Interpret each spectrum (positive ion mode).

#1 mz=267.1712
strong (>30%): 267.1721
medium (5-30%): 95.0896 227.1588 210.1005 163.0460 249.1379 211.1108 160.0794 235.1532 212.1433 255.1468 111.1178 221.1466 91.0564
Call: Best ion formula, uncertain: C17H24NaO+. Another ion of the same compound would help confirm this. Eluted at 408 s.

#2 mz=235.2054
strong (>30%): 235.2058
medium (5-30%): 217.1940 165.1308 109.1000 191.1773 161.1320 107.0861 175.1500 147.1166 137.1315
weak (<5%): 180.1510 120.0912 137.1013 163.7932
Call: Fragment formulas: 217.1940 C16H25+, 109.1000 C8H13+. Ion formula C16H27O+; adduct and structure open. Eluted at 409 s.

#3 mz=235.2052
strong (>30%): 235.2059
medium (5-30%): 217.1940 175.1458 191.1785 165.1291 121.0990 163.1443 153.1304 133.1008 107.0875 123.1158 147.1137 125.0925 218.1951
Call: Peaks explained: 217.1940 C16H25+, 191.1785 C14H23+, 133.1008 C10H13+. Ion formula C16H27O+; adduct and structure open. Eluted at 408 s.

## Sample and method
Organism listed for the study: Homo sapiens
MS platform: maXis
Run details: method: UPLC-Q-TOF maXis positive mode; material: personal beauty product
Data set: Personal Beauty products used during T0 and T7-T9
